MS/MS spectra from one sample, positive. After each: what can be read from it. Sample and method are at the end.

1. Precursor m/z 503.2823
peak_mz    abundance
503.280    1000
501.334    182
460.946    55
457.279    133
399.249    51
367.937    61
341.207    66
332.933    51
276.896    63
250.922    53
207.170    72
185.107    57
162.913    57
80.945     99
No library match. No confident formula. Mass differences fit CH2O2 to 457.279. Eluted at 13.3 min.

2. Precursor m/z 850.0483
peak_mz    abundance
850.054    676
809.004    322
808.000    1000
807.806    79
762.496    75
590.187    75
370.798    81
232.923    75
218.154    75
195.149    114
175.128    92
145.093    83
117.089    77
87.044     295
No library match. No confident formula. Mass differences fit C3H6 to 808.000. Eluted at 11.4 min.

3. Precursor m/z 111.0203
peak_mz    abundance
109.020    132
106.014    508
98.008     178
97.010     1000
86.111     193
Tentative composition C2H8O3P+. Much of the strong signal is not assigned to this ion. Eluted at 12.9 min.

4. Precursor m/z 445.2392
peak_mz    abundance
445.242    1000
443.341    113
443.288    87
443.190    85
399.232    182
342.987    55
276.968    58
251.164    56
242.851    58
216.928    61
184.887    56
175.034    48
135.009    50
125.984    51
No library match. No confident formula. Mass differences fit CH2O2 to 399.232. Eluted at 12.7 min.

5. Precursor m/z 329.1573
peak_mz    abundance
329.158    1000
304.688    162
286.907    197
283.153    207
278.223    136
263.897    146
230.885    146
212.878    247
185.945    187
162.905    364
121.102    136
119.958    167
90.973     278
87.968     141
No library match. No confident formula. Mass differences fit CH2O2 to 283.153. Eluted at 11.9 min.

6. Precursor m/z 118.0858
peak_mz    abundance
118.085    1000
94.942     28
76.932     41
Tentative composition C5H12NO2+. Eluted at 11.1 min.

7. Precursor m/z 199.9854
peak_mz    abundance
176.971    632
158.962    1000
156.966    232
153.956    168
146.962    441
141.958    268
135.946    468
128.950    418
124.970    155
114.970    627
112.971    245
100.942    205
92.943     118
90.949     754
Reads as inorganic or metal-containing ion. Estimated probability 0.80. Eluted at 15.0 min.

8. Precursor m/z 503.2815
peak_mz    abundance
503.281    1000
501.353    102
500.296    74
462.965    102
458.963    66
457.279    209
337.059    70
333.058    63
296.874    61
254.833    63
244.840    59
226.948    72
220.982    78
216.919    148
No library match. No confident formula. Mass differences fit CH2O2 to 457.279. Eluted at 12.9 min.

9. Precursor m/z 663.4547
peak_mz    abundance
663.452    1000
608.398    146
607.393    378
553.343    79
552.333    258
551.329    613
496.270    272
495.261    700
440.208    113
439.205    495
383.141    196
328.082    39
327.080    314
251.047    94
Ion formula C42H64O4P+; adduct and structure open. Likely class: Organic phosphoric acids and derivatives. Estimated probability 0.95. Eluted at 13.0 min.
Assigned peaks: 663.452 precursor; 607.393 C38H56O4P+; 553.343 C34H50O4P+; 551.329 C34H48O4P+; 439.205 C26H32O4P+; 383.141 C22H24O4P+; 251.047 C12H12O4P+

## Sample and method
Species: Mus musculus
Mass spectrometer: Bruker impact HD (Q-TOF)
Time: embryonic day 17.5
Study: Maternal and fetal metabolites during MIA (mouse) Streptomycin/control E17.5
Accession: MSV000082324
